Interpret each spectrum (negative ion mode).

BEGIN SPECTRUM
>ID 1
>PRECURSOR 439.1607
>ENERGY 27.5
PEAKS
59.0138: 6.7 C2H3O2-
61.9883: 7.8
71.0137: 3.3
89.0245: 2.2
93.0346: 2.7
121.0296: 3.3
122.0374: 8.9
125.0245: 6.0 C6H5O3-
133.0658: 2.0
137.0245: 6.5 C7H5O3-
149.0244: 23.6 C8H5O3-
150.0323: 58.8 C8H6O3-•
151.0391: 3.6
164.0480: 5.7
165.0193: 34.2 C8H5O4-
165.0556: 60.4 C9H9O3-
166.0590: 3.5
169.0141: 2.7
180.0429: 27.2 C9H8O4-•
181.0480: 2.4
195.0662: 100.0 C10H11O4-
196.0697: 6.6
243.0870: 2.4
301.0722: 2.1
331.1188: 10.1 C18H19O6- loss of C3H8O4
391.1400: 16.0 C20H23O8- loss of CH4O2
392.1424: 2.0
END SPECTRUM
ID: Tentatively COc1cc(C(O)C(CO)Oc2c(OC)cc(C(O)C(O)CO)cc2OC)ccc1O (C21H28O10, [M-H]-). Estimated probability 0.64.
Chance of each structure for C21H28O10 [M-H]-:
  COc1cc(C(O)C(CO)Oc2c(OC)cc(C(O)C(O)CO)cc2OC)ccc1O (64%)
  something else (36%)

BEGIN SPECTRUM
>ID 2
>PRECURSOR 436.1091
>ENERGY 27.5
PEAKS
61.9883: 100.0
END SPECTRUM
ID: Ranked ion formulas (unconfirmed): C16H22NO13- (93% of fragment height).

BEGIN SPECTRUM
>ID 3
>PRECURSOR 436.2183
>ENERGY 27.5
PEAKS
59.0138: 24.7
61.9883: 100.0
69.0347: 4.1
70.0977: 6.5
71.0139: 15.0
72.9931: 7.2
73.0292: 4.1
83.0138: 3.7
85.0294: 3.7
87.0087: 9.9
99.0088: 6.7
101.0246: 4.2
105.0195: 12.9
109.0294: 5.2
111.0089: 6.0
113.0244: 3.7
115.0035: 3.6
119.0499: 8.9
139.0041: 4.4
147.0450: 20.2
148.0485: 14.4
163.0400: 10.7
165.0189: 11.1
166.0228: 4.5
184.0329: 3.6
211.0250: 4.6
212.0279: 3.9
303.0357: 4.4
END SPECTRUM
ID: Fragments with one fitting formula: 111.0089 C5H3O3-, 105.0195 C3H5O4-, 99.0088 C4H3O3-, 87.0087 C3H3O3-, 72.9931 C2HO3-, 71.0139 C3H3O2-, 59.0138 C2H3O2-.

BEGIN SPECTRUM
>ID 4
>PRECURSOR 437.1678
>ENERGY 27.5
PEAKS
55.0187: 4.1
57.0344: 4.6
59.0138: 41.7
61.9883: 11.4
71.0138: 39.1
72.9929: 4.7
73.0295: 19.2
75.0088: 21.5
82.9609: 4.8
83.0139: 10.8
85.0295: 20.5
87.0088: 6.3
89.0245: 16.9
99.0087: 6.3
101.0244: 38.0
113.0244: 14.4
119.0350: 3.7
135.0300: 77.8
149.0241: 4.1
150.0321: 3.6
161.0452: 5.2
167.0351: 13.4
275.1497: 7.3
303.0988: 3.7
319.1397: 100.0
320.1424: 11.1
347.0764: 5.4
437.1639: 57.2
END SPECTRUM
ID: Ranked ion formulas (unconfirmed): C19H25N4O8- (94% of fragment height). If C19H25N4O8-: fragment formulas: 167.0351 C8H7O4-, 161.0452 C6H9O5-, 149.0241 C8H5O3-, 135.0300 C4H7O5-, 113.0244 C5H5O3-, 101.0244 C4H5O3-, 99.0087 C4H3O3-, 89.0245 C3H5O3-, 87.0088 C3H3O3-, 85.0295 C4H5O2-, 83.0139 C4H3O2-, 75.0088 C2H3O3-, 73.0295 C3H5O2-, 72.9929 C2HO3-, 71.0138 C3H3O2-, 59.0138 C2H3O2-, 57.0344 C3H5O-, 55.0187 C3H3O-.

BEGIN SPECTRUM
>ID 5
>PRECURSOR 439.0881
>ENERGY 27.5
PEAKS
55.0187: 2.5
59.0138: 2.2
71.0138: 23.2 C3H3O2-
72.9931: 29.0 C2HO3-
83.0139: 9.3 C4H3O2-
87.0088: 39.3 C3H3O3-
99.0089: 8.8 C4H3O3-
103.0554: 5.2 C8H7-
115.0039: 2.7
127.0038: 6.6 C5H3O4-
142.9987: 14.2 C5H3O5-
147.0453: 100.0 C9H7O2-
148.0487: 4.5
235.0611: 37.9 C12H11O5-
236.0647: 2.8
END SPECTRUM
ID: Ion formula probably C19H19O12-. Estimated probability 0.76.

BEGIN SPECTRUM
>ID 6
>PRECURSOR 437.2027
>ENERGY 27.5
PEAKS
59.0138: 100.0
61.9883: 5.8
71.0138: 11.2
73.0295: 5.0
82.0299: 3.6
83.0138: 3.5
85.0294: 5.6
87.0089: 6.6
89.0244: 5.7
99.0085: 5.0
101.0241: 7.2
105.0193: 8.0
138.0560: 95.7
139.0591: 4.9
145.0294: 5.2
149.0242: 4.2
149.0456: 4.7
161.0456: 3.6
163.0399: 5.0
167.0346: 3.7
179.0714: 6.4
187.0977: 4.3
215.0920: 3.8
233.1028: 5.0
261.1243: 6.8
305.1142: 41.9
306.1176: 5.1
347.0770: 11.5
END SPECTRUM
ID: Ion formula probably C19H33O11-. Much of the strong signal is not assigned to this ion.

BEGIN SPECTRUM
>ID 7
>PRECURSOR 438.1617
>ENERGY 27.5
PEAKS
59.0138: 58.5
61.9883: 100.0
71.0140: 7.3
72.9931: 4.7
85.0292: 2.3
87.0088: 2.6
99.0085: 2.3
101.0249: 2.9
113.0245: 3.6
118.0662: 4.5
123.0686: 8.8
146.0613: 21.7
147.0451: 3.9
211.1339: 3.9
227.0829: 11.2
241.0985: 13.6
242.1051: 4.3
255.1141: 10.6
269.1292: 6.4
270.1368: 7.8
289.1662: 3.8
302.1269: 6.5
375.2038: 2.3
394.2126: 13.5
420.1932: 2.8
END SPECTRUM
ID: Fragments with one fitting formula: 71.0140 C3H3O2-, 59.0138 C2H3O2-.

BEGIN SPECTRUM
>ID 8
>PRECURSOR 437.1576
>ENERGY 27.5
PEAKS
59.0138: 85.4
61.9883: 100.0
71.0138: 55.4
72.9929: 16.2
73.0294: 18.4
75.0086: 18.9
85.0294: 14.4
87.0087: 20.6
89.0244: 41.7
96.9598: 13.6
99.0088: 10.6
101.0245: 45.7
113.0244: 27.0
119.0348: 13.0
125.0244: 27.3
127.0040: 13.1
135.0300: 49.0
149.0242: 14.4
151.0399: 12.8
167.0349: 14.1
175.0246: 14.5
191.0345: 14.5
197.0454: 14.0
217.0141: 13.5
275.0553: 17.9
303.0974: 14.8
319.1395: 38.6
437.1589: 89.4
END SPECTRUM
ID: Fragments with one fitting formula: 127.0040 C5H3O4-, 125.0244 C6H5O3-, 113.0244 C5H5O3-, 101.0245 C4H5O3-, 99.0088 C4H3O3-, 89.0244 C3H5O3-, 87.0087 C3H3O3-, 85.0294 C4H5O2-, 75.0086 C2H3O3-, 73.0294 C3H5O2-, 72.9929 C2HO3-, 71.0138 C3H3O2-, 59.0138 C2H3O2-.

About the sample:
Organism listed for the study: Euonymus alatus
MS platform: Q Exactive
Dataset: Reference metabolome of Euonymus alatus, several tissues, redundant spectra removed
